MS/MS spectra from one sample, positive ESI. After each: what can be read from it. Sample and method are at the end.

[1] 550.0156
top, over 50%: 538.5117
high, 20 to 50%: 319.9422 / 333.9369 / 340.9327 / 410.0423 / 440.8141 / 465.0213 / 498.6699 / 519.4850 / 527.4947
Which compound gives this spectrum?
Likely inorganic or metal-containing ion. RT = 157 s

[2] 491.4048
top, over 50%: 257.1876 [C18H25O+]
high, 20 to 50%: 247.2061 [C17H27O+]
mid, 5 to 20%: 258.1906
low, up to 5%: 161.1303 / 206.2062 / 227.1900 / 248.2056 / 249.1463 [C15H21O3+] / 259.1982 / 275.1993 [C18H27O2+]
What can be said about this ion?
Ion formula probably C31H55O4+. RT = 423 s

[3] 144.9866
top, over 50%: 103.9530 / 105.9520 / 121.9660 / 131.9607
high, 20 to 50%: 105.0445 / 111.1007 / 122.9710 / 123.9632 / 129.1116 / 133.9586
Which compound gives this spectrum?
Likely inorganic or metal-containing ion. RT = 435 s

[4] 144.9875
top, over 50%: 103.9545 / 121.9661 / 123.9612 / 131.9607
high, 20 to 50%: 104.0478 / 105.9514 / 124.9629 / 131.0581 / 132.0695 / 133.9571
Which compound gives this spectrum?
Likely inorganic or metal-containing ion. RT = 465 s

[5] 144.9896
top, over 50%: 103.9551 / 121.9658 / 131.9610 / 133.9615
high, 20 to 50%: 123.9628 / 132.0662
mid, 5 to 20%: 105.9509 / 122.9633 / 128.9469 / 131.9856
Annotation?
Likely inorganic or metal-containing ion. RT = 467 s

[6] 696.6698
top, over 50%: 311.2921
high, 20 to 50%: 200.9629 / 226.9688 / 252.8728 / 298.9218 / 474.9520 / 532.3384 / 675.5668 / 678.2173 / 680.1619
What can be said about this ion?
Likely inorganic or metal-containing ion. RT = 517 s

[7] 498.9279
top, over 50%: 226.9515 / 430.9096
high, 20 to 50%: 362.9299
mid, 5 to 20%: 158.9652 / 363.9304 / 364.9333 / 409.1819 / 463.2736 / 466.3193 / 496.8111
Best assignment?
Likely inorganic or metal-containing ion. RT = 528 s

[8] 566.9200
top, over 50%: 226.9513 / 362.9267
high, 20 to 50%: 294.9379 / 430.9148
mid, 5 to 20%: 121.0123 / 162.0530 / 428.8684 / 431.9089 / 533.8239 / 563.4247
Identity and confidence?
Likely inorganic or metal-containing ion. RT = 536 s

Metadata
Study organism: Homo sapiens
Mass spectrometer: maXis
Study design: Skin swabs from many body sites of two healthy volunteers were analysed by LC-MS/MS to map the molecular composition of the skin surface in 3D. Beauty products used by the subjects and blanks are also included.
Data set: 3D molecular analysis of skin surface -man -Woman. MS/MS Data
